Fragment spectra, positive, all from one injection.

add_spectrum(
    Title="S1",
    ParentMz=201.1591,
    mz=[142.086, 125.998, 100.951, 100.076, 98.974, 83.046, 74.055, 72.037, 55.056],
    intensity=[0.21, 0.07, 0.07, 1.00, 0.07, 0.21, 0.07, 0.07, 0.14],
    ann=["C7H12NO2+ (loss of C3H9N)", "", "", "C5H10NO+", "", "", "", "", ""]
)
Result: Tentative composition C10H21N2O2+. This spectrum alone may not be enough to confirm it. Confidence 0.61. Retention 228 s.

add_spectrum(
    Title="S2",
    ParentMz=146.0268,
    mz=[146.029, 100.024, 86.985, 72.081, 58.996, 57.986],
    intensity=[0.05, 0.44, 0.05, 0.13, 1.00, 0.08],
    ann=["", "", "", "", "C2H3S+ (loss of C3H5NO2)", ""]
)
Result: Composition C5H8NO2S+; not identified further. A better scan would help confirm this. Confidence 0.98. Retention 228 s.

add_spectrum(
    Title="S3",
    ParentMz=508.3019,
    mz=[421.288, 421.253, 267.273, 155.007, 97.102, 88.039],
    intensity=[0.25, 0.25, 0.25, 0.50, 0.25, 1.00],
    ann=["", "", "", "", "C7H13+", "C3H6NO2+"]
)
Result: Tentatively the lipid LPS 18:0 (C24H48NO9P, [M+H-H2O]+). Confidence 0.60. Retention 235 s.

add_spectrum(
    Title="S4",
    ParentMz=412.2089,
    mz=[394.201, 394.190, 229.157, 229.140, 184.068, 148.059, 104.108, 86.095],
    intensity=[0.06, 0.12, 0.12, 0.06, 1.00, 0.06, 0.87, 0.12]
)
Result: Composition C17H35NO8P+; not identified further. A better scan would help confirm this. Some main peaks are unassigned, so the spectrum may be mixed. Retention 231 s.

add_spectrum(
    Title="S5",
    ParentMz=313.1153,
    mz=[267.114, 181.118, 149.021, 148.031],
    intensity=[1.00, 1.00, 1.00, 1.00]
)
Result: Tentative composition C12H22KN2O5+. Another ion of the same compound would help confirm this. Retention 227 s.

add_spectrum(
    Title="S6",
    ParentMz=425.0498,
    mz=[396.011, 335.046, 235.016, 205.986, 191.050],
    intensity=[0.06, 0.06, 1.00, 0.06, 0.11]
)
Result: Formula candidates: C13H19N2O10P2+ 0.13. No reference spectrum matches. Retention 231 s.

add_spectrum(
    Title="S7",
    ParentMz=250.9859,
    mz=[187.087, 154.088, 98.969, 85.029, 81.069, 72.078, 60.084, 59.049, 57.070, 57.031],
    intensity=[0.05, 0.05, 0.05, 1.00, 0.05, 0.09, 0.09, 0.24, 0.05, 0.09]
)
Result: Low-mass fragments fit 85.029 C4H5O2+. No confident formula. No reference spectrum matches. The spectrum may be mixed. Retention 232 s.

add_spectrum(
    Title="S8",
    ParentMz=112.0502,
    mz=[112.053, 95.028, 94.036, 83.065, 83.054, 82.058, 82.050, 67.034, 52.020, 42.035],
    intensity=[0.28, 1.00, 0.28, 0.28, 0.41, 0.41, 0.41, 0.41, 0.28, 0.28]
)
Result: Ion C4H6N3O+, likely [M+H]+ of C4H5N3O; structure open. Some main peaks are unassigned, so the spectrum may be mixed. Retention 233 s.

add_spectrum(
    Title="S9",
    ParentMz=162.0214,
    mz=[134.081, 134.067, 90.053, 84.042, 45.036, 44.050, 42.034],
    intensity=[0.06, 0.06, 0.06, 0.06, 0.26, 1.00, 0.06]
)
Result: Formula candidates: C5H8NO3S+ 0.74. If C5H8NO3S+: assigned ions: 90.053 C3H8NO2+, 44.050 C2H6N+, 42.034 C2H4N+. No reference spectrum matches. Retention 231 s.

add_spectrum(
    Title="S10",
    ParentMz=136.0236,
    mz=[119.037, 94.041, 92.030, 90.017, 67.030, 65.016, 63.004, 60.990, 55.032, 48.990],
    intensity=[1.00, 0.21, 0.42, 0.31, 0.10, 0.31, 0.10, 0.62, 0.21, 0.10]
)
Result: Tentative composition C4H8NO2S+. The selected precursor is its M+2 isotope peak. The spectrum may be mixed. Retention 230 s.

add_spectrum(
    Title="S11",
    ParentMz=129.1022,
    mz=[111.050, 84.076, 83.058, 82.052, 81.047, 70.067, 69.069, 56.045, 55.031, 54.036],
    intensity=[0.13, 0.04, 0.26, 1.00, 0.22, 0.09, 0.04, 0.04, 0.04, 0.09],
    ann=["", "", "", "", "", "", "C5H9+ (loss of CH4N2O)", "", "", ""]
)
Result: Tentative composition C6H13N2O+. Confidence 0.71. The spectrum may be mixed. Retention 228 s.

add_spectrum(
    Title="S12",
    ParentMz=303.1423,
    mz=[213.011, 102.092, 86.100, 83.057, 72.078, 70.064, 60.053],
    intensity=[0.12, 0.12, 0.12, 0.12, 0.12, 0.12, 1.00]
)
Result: Low-mass fragments fit 102.092 C5H12NO+, 70.064 C4H8N+. No confident formula. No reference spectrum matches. Retention 233 s.

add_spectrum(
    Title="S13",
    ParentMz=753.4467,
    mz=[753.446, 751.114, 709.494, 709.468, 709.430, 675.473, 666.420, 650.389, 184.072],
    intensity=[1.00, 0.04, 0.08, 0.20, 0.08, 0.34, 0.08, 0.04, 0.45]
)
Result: Formula candidates: C37H70O13P+ 0.20. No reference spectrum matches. Retention 230 s.

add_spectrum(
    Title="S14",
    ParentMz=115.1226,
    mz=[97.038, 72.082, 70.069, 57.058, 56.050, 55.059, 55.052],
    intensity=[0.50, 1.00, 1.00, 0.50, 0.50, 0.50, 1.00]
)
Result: Tentative composition C6H15N2+. This spectrum alone may not be enough to confirm it. Some main peaks are unassigned, so the spectrum may be mixed. The spectrum may be mixed. Retention 227 s.

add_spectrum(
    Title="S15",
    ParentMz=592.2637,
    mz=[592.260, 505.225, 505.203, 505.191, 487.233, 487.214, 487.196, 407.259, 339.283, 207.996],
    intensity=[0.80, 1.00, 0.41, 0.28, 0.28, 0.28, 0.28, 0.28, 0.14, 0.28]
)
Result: Tentative composition C28H44NNaO9P+. Another ion of the same compound would help confirm this. Retention 233 s.

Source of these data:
Organism or sample type: Homo sapiens
Instrument: ABI Sciex 6600 TripleTOF
Study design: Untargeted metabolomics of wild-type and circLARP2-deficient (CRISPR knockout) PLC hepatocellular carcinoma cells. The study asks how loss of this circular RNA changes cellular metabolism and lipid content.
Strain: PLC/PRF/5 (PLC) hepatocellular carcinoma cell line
Material: Cultured cells
Genotype: wild type
This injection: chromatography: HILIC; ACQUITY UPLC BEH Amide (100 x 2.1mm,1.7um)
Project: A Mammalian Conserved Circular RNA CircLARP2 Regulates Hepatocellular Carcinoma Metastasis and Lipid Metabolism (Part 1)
